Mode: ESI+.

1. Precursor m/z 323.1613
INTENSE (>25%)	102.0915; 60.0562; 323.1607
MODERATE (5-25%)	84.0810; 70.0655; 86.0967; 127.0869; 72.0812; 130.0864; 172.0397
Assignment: Fragments with one fitting formula: 127.0869 C6H11N2O+, 86.0967 C5H12N+, 84.0810 C5H10N+, 72.0812 C4H10N+, 70.0655 C4H8N+. RT = 43 s

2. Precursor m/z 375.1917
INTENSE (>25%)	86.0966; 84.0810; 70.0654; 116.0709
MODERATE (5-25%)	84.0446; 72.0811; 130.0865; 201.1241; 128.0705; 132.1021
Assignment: Candidate ion formulas, none certain: C20H27N2O5+ (88% of fragment height). If right, neutral C20H26N2O5, [M+H]+. Under C20H27N2O5+: fragments: 201.1241 C9H17N2O3+, 132.1021 C6H14NO2+, 130.0865 C6H12NO2+, 128.0705 C6H10NO2+, 116.0709 C5H10NO2+, 86.0966 C5H12N+, 84.0810 C5H10N+, 84.0446 C4H6NO+, 72.0811 C4H10N+, 70.0654 C4H8N+. RT = 44 s

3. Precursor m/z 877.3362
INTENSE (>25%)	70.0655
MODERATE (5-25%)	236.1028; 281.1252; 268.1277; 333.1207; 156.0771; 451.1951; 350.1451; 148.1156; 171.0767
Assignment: Fragments with one fitting formula: 70.0655 C4H8N+. RT = 46 s

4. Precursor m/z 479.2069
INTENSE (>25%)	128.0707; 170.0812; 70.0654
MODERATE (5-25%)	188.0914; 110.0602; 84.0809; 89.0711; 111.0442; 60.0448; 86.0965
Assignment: Fragments with one fitting formula: 89.0711 C3H9N2O+, 86.0965 C5H12N+, 84.0809 C5H10N+, 70.0654 C4H8N+, 60.0448 C2H6NO+. RT = 46 s

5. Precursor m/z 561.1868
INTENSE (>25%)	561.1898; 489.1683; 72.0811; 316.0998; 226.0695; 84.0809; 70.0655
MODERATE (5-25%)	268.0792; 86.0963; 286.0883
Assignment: Fragments with one fitting formula: 86.0963 C5H12N+, 84.0809 C5H10N+, 72.0811 C4H10N+, 70.0655 C4H8N+. Candidate ion formulas, none certain: C21H34N2NaO14+ (92% of fragment height). RT = 48 s

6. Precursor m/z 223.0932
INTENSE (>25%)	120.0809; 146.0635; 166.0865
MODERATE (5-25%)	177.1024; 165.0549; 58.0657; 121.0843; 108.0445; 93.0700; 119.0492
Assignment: Fragments with one fitting formula: 93.0700 C7H9+, 58.0657 C3H8N+. RT = 50 s

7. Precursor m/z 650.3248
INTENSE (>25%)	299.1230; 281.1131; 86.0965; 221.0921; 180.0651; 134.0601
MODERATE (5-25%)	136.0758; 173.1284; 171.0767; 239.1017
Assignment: Fragments with one fitting formula: 86.0965 C5H12N+. RT = 53 s

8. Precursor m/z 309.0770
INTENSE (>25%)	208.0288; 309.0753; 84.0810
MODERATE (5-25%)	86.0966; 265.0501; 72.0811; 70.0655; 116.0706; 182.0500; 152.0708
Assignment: Fragments with one fitting formula: 116.0706 C5H10NO2+, 86.0966 C5H12N+, 84.0810 C5H10N+, 72.0811 C4H10N+, 70.0655 C4H8N+. RT = 94 s

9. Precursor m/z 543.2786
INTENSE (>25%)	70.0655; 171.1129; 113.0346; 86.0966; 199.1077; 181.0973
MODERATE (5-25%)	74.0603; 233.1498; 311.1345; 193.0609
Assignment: Fragments with one fitting formula: 113.0346 C4H5N2O2+, 86.0966 C5H12N+, 74.0603 C3H8NO+, 70.0655 C4H8N+. Candidate ion formulas, none certain: C28H39N4O7+ (97% of fragment height). RT = 100 s

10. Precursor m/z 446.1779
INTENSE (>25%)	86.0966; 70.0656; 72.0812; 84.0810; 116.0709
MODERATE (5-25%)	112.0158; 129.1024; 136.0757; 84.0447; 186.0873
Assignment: Fragments with one fitting formula: 129.1024 C6H13N2O+, 116.0709 C5H10NO2+, 86.0966 C5H12N+, 84.0810 C5H10N+, 84.0447 C4H6NO+, 72.0812 C4H10N+, 70.0656 C4H8N+. RT = 102 s

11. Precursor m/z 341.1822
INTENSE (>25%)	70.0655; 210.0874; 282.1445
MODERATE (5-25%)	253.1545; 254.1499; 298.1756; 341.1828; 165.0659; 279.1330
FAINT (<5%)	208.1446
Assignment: Ion formula probably C15H25N4O5+. Another ion of the same compound would help confirm this. RT = 104 s.
Annotated peaks: 341.1828: C15H25N4O5+ precursor; 298.1756: C14H24N3O4+ loss of HNCO; 282.1445: C13H20N3O4+ loss of C2H5NO; 279.1330: C14H19N2O4+ loss of CH6N2O; 254.1499: C12H20N3O3+ loss of C3H5NO2; 253.1545: C13H21N2O3+ loss of C2H4N2O2; 210.0874: C9H12N3O3+; 208.1446: C11H18N3O+; 165.0659: C8H9N2O2+; 70.0655: C4H8N+

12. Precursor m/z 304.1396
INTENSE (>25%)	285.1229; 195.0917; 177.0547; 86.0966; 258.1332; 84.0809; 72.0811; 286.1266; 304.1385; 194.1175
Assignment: Precursor loses CH2O2 to 258.1332. Fragments with one fitting formula: 86.0966 C5H12N+, 84.0809 C5H10N+, 72.0811 C4H10N+. RT = 106 s

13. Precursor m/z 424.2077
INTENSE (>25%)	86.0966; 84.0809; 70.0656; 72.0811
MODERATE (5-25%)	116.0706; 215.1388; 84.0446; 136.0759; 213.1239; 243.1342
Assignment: [M+H]+ of C20H29N3O7; a weak lead is Glu-Leu-Tyr, CC(C)CC(NC(=O)C(N)CCC(=O)O)C(=O)NC(Cc1ccc(O)cc1)C(=O)O or something close to it. Class: Polypeptides. RT = 108 s.
Candidates for C20H29N3O7 [M+H]+, with the chance of each: Glu-Leu-Tyr, CC(C)CC(NC(=O)C(N)CCC(=O)O)C(=O)NC(Cc1ccc(O)cc1)C(=O)O 0.07; Leu-Glu-Tyr, CC(C)CC(N)C(=O)NC(CCC(=O)O)C(=O)NC(Cc1ccc(O)cc1)C(=O)O 0.05; Glu-Ile-Tyr, CCC(C)C(NC(=O)C(N)CCC(=O)O)C(=O)NC(Cc1ccc(O)cc1)C(=O)O 0.04; Ile-Glu-Tyr, CCC(C)C(N)C(=O)NC(CCC(=O)O)C(=O)NC(Cc1ccc(O)cc1)C(=O)O 0.03; none of these 0.81
Annotated peaks: 243.1342: C11H19N2O4+; 215.1388: C10H19N2O3+; 213.1239: C10H17N2O3+; 136.0759: C8H10NO+; 116.0706: C5H10NO2+; 86.0966: C5H12N+; 84.0809: C5H10N+; 84.0446: C4H6NO+; 72.0811: C4H10N+; 70.0656: C4H8N+

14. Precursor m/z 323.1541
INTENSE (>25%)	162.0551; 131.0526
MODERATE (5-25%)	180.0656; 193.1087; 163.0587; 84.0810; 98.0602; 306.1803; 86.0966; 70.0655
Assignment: Fragments with one fitting formula: 86.0966 C5H12N+, 84.0810 C5H10N+, 70.0655 C4H8N+. RT = 115 s

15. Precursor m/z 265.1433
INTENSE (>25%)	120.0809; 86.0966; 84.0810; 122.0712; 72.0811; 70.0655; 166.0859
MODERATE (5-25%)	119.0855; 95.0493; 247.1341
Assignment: Precursor loses C6H10O4 to 119.0855. Fragments with one fitting formula: 120.0809 C8H10N+, 119.0855 C9H11+, 86.0966 C5H12N+, 84.0810 C5H10N+, 72.0811 C4H10N+, 70.0655 C4H8N+. RT = 120 s

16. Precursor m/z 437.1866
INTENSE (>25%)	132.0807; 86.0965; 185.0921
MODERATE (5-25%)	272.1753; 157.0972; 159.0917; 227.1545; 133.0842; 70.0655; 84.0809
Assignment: Fragments with one fitting formula: 159.0917 C10H11N2+, 132.0807 C9H10N+, 86.0965 C5H12N+, 84.0809 C5H10N+, 70.0655 C4H8N+. RT = 120 s

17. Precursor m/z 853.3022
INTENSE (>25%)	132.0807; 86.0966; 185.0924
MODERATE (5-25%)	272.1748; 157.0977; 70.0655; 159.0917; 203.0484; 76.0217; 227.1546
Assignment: Fragments with one fitting formula: 159.0917 C10H11N2+, 132.0807 C9H10N+, 86.0966 C5H12N+, 70.0655 C4H8N+. RT = 140 s

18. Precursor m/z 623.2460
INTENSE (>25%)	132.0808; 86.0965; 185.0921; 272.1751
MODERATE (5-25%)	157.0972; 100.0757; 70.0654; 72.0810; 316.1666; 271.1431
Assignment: Fragments with one fitting formula: 132.0808 C9H10N+, 86.0965 C5H12N+, 72.0810 C4H10N+, 70.0654 C4H8N+. RT = 140 s

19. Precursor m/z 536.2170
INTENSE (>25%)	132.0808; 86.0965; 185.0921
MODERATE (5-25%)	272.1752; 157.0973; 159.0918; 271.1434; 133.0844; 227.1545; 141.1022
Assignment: Fragments with one fitting formula: 159.0918 C10H11N2+, 132.0808 C9H10N+, 86.0965 C5H12N+. RT = 142 s

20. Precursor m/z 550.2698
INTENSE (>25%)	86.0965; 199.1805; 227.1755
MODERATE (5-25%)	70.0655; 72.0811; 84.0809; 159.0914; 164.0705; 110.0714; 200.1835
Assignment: Fragments with one fitting formula: 159.0914 C10H11N2+, 86.0965 C5H12N+, 84.0809 C5H10N+, 72.0811 C4H10N+, 70.0655 C4H8N+. RT = 153 s

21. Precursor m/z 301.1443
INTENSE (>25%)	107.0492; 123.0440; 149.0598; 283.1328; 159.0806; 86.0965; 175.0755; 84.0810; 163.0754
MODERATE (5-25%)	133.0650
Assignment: Precursor loses H2O to 283.1328. Fragments with one fitting formula: 86.0965 C5H12N+, 84.0810 C5H10N+. RT = 153 s

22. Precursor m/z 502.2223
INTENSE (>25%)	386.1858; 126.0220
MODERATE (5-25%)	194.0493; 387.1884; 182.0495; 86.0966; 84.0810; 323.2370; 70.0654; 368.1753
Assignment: Fragments with one fitting formula: 86.0966 C5H12N+, 84.0810 C5H10N+, 70.0654 C4H8N+. RT = 169 s

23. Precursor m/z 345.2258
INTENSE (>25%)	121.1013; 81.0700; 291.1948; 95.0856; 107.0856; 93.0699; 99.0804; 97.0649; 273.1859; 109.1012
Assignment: Precursor loses 3 H2O to 291.1948. Fragments with one fitting formula: 109.1012 C8H13+, 107.0856 C8H11+, 95.0856 C7H11+, 93.0699 C7H9+, 81.0700 C6H9+. RT = 178 s

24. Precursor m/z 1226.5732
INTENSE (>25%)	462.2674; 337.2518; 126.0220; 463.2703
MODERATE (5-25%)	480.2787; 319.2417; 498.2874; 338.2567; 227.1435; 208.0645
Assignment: Unassigned. RT = 186 s

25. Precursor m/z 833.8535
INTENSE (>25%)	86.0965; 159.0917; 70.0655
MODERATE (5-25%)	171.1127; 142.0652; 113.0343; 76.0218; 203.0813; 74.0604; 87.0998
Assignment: Fragments with one fitting formula: 159.0917 C10H11N2+, 142.0652 C10H8N+, 113.0343 C4H5N2O2+, 86.0965 C5H12N+, 74.0604 C3H8NO+, 70.0655 C4H8N+. RT = 194 s

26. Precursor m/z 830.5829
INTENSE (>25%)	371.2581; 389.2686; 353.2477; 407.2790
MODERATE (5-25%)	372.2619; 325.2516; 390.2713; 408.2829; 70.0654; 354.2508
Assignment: Ion formula probably C48H80NO10+. Another ion of the same compound would help confirm this. RT = 215 s.
Annotated peaks: 407.2790: C24H39O5+; 389.2686: C24H37O4+; 371.2581: C24H35O3+; 353.2477: C24H33O2+; 325.2516: C23H33O+; 70.0654: C4H8N+

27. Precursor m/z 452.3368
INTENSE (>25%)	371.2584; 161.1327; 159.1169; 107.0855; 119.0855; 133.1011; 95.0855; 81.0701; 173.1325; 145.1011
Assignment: C26H46NO5+; most likely C26H42O5 as [M+NH4]+. No structure assigned. RT = 216 s.
Annotated peaks: 371.2584: C24H35O3+ loss of C2H11NO2; 173.1325: C13H17+; 161.1327: C12H17+; 159.1169: C12H15+; 119.0855: C9H11+; 107.0855: C8H11+; 95.0855: C7H11+; 81.0701: C6H9+

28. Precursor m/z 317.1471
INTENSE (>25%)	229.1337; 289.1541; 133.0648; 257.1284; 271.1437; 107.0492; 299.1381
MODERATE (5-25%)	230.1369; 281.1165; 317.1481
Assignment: C17H21N2O4+; most likely C17H20N2O4 as [M+H]+. No structure assigned. RT = 219 s.
Annotated peaks: 317.1481: C17H21N2O4+ precursor; 299.1381: C17H19N2O3+ loss of H2O; 289.1541: C16H21N2O3+ loss of CO; 271.1437: C16H19N2O2+ loss of CH2O2; 257.1284: C15H17N2O2+ loss of C2H4O2; 229.1337: C14H17N2O+ loss of C3H4O3; 133.0648: C9H9O+; 107.0492: C7H7O+

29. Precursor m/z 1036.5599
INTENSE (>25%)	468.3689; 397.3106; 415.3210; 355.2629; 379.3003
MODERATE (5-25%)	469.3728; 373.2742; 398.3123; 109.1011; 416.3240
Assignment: Fragments with one fitting formula: 109.1011 C8H13+. RT = 224 s

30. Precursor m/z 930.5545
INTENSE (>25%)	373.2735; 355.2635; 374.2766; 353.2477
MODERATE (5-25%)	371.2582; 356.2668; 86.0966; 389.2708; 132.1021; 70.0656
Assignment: Fragments with one fitting formula: 86.0966 C5H12N+, 70.0656 C4H8N+. RT = 225 s

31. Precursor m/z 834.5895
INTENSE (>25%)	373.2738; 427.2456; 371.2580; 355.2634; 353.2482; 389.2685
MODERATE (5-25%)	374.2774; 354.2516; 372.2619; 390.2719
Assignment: No confident match or formula. RT = 228 s

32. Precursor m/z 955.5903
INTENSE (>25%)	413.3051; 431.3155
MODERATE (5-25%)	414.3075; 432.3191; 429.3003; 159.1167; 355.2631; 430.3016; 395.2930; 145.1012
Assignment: Fragments with one fitting formula: 159.1167 C12H15+. RT = 233 s

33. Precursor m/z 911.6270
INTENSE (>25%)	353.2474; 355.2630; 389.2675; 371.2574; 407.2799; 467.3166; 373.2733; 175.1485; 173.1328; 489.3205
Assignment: Fragments with one fitting formula: 173.1328 C13H17+. RT = 240 s

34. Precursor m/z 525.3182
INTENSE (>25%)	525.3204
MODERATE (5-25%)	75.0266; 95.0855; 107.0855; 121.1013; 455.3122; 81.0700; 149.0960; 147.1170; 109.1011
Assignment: Ion formula probably C30H46NaO6+. RT = 266 s.
Annotated peaks: 525.3204: C30H46NaO6+ precursor; 455.3122: C27H44NaO4+ loss of C3H2O2; 149.0960: C10H13O+; 109.1011: C8H13+; 107.0855: C8H11+; 95.0855: C7H11+; 81.0700: C6H9+

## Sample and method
Organism: Mus musculus
Acquired on: Q Exactive
Study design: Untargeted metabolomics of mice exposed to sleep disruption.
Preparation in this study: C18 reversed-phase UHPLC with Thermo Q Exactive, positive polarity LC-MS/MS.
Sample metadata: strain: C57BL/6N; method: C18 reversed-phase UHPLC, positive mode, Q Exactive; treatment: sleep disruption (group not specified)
Project: ONR MouseStudy
Tags: Sleep disruption
Accession: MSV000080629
